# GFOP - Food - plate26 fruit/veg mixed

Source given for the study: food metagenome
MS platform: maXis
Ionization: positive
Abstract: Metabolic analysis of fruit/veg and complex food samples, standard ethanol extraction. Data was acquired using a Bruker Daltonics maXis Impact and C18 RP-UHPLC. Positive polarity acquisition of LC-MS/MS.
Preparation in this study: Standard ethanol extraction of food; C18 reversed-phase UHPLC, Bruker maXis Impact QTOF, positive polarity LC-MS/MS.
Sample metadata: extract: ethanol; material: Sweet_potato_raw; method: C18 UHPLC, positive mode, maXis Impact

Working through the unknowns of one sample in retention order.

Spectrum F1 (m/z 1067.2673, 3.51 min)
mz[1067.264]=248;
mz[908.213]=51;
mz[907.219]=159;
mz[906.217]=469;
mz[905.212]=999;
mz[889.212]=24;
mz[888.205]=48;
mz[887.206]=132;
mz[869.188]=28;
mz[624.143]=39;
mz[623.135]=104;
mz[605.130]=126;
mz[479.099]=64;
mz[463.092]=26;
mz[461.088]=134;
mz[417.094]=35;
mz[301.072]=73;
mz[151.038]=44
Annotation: Mass differences fit C6H10O5 to 905.212, C6H12O6 to 887.206. Formula: undetermined. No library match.

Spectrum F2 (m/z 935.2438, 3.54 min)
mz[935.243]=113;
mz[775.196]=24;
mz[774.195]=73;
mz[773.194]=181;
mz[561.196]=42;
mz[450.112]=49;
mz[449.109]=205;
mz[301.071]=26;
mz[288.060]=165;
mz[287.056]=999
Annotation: Mass differences fit C6H10O5 to 773.194. [M]+ of C42H47O24; a weak lead is Cyanidin 3-(caffeoyl-sophoroside) 5-glucoside, O=C(C=Cc1ccc(O)c(O)c1)OCC1OC(OC2C(Oc3cc4c(OC5OC(CO)C(O)C(O)C5O)cc(O)cc4[o+]c3-c3ccc(O)c(O)c3)OC(CO)C(O)C2O)C(O)C(O)C1O or something close to it. Likely class: Flavonoids.
Candidates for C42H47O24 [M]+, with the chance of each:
  Cyanidin 3-(caffeoyl-sophoroside) 5-glucoside, O=C(C=Cc1ccc(O)c(O)c1)OCC1OC(OC2C(Oc3cc4c(OC5OC(CO)C(O)C(O)C5O)cc(O)cc4[o+]c3-c3ccc(O)c(O)c3)OC(CO)C(O)C2O)C(O)C(O)C1O, p=0.28
  Cyanidin 3-(6''-caffeylsophoroside)-5-glucoside, O=C(C=Cc1ccc(O)c(O)c1)OCC1OC(Oc2cc3c(OC4OC(CO)C(O)C(O)C4O)cc(O)cc3[o+]c2-c2ccc(O)c(O)c2)C(OC2OC(CO)C(O)C(O)C2O)C(O)C1O, p=0.27
  other, p=0.45

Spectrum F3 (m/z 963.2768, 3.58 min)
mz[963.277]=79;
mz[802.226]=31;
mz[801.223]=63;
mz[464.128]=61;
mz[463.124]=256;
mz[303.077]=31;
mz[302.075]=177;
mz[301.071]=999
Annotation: [M]+ of C44H51O24; a weak lead is COc1cc(C=CC(=O)OC2C(O)C(COC3OC(C)C(O)C(O)C3O)OC(Oc3cc4c(OC5OC(CO)C(O)C(O)C5O)cc(O)cc4[o+]c3-c3cc(O)c(O)c(OC)c3)C2O)ccc1O or something close to it. Likely class: Flavonoids.

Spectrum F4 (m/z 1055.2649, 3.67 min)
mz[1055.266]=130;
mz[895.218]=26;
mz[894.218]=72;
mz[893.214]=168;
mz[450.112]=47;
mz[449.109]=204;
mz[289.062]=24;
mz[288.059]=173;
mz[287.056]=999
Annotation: Mass differences fit C6H10O5 to 893.214. Best ion formula, uncertain: C49H51O26+.

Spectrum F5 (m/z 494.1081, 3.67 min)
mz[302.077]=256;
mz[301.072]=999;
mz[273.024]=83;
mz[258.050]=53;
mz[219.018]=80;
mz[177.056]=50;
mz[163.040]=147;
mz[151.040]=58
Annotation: Formula candidates: C25H20NO10+ 0.14. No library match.

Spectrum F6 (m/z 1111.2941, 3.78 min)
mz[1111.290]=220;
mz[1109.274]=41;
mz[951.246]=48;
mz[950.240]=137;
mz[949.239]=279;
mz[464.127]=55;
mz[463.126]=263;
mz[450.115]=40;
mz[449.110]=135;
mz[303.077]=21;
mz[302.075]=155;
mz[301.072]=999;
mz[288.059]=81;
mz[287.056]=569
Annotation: Mass differences fit C6H10O5 to 949.239. Main product ions: 301.072 C16H13O6+, 287.056 C15H11O6+. [M]+ of C52H55O27; a weak lead is COc1cc(C=CC(=O)OCC2OC(OC3C(Oc4cc5c(OC6OC(CO)C(O)C(O)C6O)cc(O)cc5[o+]c4-c4ccc(O)c(OC)c4)OC(OC(=O)C=Cc4ccc(O)c(O)c4)C(O)C3O)C(O)C(O)C2O)ccc1O or something close to it. Likely class: Flavonoids.
Candidates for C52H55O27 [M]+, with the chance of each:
  YGM 4B, COc1cc(-c2[o+]c3cc(O)cc(OC4OC(CO)C(O)C(O)C4O)c3cc2OC2OC(COC(=O)C=Cc3ccc(O)c(O)c3)C(O)C(O)C2OC2OC(COC(=O)C=Cc3ccc(O)c(O)c3)C(O)C(O)C2O)ccc1O, p=0.21
  COc1cc(C=CC(=O)OCC2OC(OC3C(Oc4cc5c(OC6OC(CO)C(O)C(O)C6O)cc(O)cc5[o+]c4-c4ccc(O)c(OC)c4)OC(OC(=O)C=Cc4ccc(O)c(O)c4)C(O)C3O)C(O)C(O)C2O)ccc1O, p=0.04
  other, p=0.75

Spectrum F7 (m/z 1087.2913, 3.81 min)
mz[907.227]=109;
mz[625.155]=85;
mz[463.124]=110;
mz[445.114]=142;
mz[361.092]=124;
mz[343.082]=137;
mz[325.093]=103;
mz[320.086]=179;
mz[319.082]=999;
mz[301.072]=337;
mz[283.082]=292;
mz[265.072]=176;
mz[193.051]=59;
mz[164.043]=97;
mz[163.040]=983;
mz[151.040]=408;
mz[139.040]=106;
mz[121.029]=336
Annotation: Mass differences fit C6H12O6 to 907.227. Best ion formula, uncertain: C50H55O27+. This ion alone may not settle the call.

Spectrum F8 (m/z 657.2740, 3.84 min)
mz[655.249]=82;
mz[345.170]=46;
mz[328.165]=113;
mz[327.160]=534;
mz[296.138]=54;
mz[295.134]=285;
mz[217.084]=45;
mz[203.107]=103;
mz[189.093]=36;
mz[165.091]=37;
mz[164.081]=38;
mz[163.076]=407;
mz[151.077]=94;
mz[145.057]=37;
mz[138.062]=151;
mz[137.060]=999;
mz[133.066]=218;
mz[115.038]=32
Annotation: Assigned ions: 327.160 C20H23O4+, 137.060 C8H9O2+. Best ion formula, uncertain: C31H45O15+.
Candidates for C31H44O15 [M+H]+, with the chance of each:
  COc1cc(CC(COC2OC(CO)C(O)C(O)C2O)C(COC2OC(CO)C(O)C(O)C2O)Cc2ccc(O)cc2)ccc1O, p=0.27
  other, p=0.73

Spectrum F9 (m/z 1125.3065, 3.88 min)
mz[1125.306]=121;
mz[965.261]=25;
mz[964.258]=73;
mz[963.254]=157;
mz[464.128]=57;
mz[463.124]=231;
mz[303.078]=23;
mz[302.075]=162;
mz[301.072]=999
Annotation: Mass differences fit C6H10O5 to 963.254. [M]+ of C53H57O27; a weak lead is COc1cc(C=CC(=O)OC2C(OC3C(Oc4cc5c(OC6OC(CO)C(O)C(O)C6O)cc(O)cc5[o+]c4-c4ccc(O)c(O)c4)OC(COC(=O)C=Cc4ccc(O)cc4)C(O)C3O)OC(CO)C(O)C2O)cc(OC)c1O or something close to it. Likely class: Flavonoids.

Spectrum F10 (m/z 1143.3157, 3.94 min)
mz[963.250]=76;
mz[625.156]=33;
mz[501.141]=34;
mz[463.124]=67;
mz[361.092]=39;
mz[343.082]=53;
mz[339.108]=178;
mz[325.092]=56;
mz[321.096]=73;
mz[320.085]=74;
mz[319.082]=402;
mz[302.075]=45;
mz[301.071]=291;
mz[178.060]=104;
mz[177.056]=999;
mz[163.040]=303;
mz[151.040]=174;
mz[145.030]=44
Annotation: Best ion formula, uncertain: C53H59O28+. This ion alone may not settle the call.

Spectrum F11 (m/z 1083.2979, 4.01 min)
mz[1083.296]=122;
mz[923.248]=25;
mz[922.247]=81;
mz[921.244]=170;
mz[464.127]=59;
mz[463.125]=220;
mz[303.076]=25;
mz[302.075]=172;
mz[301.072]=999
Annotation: Mass differences fit C6H10O5 to 921.244. Best ion formula, uncertain: C51H55O26+.

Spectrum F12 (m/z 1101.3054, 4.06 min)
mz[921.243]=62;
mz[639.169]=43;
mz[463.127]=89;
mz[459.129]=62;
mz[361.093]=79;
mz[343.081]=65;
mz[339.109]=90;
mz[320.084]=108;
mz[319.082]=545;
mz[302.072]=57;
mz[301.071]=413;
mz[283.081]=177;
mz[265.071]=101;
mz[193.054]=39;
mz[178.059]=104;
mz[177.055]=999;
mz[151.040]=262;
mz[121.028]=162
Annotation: Assigned ions: 319.082 C16H15O7+, 301.071 C16H13O6+, 177.055 C10H9O3+. Best ion formula, uncertain: C51H57O27+.

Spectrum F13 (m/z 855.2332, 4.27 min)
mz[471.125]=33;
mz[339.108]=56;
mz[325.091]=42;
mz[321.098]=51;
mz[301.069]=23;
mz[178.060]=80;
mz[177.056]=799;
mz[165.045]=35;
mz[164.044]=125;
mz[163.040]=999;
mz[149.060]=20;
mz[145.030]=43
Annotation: Assigned ions: 339.108 C16H19O8+, 321.098 C16H17O7+, 177.056 C10H9O3+, 163.040 C9H7O3+. Best ion formula, uncertain: C41H43O20+.

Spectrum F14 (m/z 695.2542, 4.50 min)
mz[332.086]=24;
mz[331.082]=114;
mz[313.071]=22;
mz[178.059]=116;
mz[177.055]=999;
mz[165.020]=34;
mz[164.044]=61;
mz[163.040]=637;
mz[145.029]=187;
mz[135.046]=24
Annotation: Formula candidates: C28H43N2O18+ 0.12. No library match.

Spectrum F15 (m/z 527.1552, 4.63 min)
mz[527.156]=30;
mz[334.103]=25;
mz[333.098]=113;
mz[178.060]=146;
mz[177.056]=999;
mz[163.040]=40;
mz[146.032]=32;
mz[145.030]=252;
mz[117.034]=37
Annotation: Peaks explained: 177.056 C10H9O3+, 145.030 C9H5O2+. [M+H-H2O]+ of C27H28O12; a weak lead is COc1ccc(C=CC(=O)OC2CC(O)(C(=O)O)CC(O)C2OC(=O)C=Cc2ccc(O)c(OC)c2)cc1O or something close to it.
Candidates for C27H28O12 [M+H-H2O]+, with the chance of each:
  COc1ccc(C=CC(=O)OC2CC(O)(C(=O)O)CC(O)C2OC(=O)C=Cc2ccc(O)c(OC)c2)cc1O, p=0.13
  4,5-Diferuloylquinic acid, COc1cc(C=CC(=O)OC2CC(O)(C(=O)O)CC(O)C2OC(=O)C=Cc2ccc(O)c(OC)c2)ccc1O, p=0.08
  other, p=0.79

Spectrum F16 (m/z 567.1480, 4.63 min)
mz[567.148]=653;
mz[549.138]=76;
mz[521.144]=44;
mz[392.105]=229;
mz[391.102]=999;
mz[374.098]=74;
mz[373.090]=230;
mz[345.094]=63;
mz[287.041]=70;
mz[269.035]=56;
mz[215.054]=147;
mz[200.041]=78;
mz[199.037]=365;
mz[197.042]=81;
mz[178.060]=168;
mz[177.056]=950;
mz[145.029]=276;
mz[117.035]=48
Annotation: Assigned ions: 199.037 C10H8NaO3+, 177.056 C10H9O3+, 145.029 C9H5O2+. [M+Na]+ of C27H28O12; a weak lead is 3,5-Diferuloylquinic acid, COc1cc(C=CC(=O)OC2CC(O)(C(=O)O)CC(OC(=O)C=Cc3ccc(O)c(OC)c3)C2O)ccc1O or something close to it. Likely class: Organooxygen compounds.

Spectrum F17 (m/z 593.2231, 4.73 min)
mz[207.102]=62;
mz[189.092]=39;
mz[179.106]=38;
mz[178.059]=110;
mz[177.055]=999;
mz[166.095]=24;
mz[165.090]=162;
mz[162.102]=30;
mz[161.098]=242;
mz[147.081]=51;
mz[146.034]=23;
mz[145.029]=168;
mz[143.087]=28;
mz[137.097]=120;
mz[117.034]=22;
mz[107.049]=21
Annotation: Fragment formulas: 207.102 C12H15O3+, 177.055 C10H9O3+, 165.090 C10H13O2+, 161.098 C11H13O+, 145.029 C9H5O2+, 137.097 C9H13O+. Best ion formula, uncertain: C29H37O13+.

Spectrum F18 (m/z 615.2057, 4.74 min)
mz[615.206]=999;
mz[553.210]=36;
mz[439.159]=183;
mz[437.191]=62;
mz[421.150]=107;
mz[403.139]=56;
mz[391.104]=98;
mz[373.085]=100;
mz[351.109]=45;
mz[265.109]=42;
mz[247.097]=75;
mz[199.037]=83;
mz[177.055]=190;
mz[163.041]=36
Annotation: Peaks explained: 553.210 C28H34NaO10+, 199.037 C10H8NaO3+, 163.041 C9H7O3+. Best ion formula, uncertain: C29H36NaO13+.

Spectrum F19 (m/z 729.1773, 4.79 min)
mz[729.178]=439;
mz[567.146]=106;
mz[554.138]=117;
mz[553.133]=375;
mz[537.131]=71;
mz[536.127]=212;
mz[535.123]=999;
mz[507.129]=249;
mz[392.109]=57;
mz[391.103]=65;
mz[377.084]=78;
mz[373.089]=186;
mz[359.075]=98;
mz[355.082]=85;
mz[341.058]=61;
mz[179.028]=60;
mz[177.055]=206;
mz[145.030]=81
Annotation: Ion C36H34NaO15+, likely [M+Na]+ of C36H34O15; structure open. Likely class: Organooxygen compounds. This ion alone may not settle the call.

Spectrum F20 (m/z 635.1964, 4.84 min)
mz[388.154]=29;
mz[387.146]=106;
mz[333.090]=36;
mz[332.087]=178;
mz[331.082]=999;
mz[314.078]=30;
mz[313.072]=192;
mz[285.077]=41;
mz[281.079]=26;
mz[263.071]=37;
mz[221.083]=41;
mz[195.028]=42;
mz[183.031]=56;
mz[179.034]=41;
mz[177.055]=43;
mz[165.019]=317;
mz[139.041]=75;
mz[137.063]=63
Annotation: Fragments: 387.146 C21H23O7+, 331.082 C17H15O7+, 313.072 C17H13O6+, 183.031 C8H7O5+, 165.019 C8H5O4+, 139.041 C7H7O3+. Best ion formula, uncertain: C30H35O15+.

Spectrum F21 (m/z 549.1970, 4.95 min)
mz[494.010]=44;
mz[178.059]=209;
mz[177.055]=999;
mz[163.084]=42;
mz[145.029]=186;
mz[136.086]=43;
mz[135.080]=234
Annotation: Peaks explained: 177.055 C10H9O3+, 135.080 C9H11O+. Ion C27H33O12+, likely [M+H]+ of C27H32O12; structure open.
Candidates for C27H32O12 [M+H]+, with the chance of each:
  COc1cc(C=CC(=O)OCC2OC(Oc3c(OC)cc(C=CCO)cc3OC)C(O)C(O)C2O)ccc1O (in silico), p=0.14
  other, p=0.86

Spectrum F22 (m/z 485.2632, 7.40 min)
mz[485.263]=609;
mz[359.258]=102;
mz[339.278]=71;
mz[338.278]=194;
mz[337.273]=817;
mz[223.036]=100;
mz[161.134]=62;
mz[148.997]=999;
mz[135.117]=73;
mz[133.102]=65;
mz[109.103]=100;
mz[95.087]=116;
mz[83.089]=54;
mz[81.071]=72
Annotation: Fragment formulas: 148.997 C2H7NaO4P+, 95.087 C7H11+. [M+Na]+ of C23H43O7P; a weak lead is CCCCCC=CCC=CCCCCCCCC(=O)OCC(O)COP(=O)(O)OCC or something close to it. Likely class: Glycerophospholipids.
Candidates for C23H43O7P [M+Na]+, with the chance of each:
  CCCCCC=CCC=CCCCCCCCC(=O)OCC(O)COP(=O)(O)OCC, p=0.35
  CCCCCC=CCC=CCCCCCCCC(=O)OCC(O)COP(=O)(OC)OC (in silico), p=0.07
  other, p=0.58

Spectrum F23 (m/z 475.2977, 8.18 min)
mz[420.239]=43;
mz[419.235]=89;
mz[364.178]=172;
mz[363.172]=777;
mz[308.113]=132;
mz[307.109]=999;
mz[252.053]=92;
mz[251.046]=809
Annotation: Assigned ions: 419.235 C24H36O4P+, 363.172 C20H28O4P+, 307.109 C16H20O4P+, 251.046 C12H12O4P+. [M+H]+ of C28H43O4P; best candidate, uncertain: bis(2,4-ditert-butylphenyl) hydrogen phosphate, CC(C)(C)c1ccc(OP(=O)(O)Oc2ccc(C(C)(C)C)cc2C(C)(C)C)c(C(C)(C)C)c1. Likely class: Organic phosphoric acids and derivatives.
Candidates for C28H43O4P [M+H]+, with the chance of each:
  bis(2,4-ditert-butylphenyl) hydrogen phosphate, CC(C)(C)c1ccc(OP(=O)(O)Oc2ccc(C(C)(C)C)cc2C(C)(C)C)c(C(C)(C)C)c1, p=0.58
  other, p=0.42

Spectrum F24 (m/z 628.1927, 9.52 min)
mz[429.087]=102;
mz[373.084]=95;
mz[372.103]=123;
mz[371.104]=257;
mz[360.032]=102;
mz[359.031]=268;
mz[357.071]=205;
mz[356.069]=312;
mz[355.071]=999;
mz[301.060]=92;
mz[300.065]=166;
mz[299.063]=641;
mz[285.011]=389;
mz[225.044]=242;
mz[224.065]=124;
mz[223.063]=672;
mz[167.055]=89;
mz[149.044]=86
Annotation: Likely siloxane background ion.

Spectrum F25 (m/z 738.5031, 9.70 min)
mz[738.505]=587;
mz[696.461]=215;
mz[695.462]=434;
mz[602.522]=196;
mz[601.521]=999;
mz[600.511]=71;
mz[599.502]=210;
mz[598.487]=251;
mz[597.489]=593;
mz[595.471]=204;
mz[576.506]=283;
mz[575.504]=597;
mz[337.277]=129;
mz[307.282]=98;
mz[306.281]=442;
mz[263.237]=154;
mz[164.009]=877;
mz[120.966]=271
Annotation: Mass differences fit C3H6 to 696.461, C2H8NO4P to 597.489. Peaks explained: 601.521 C37H70NaO4+, 164.009 C2H8NNaO4P+. Best ion formula, uncertain: C39H74NNaO8P+. Likely class: Glycerophospholipids.
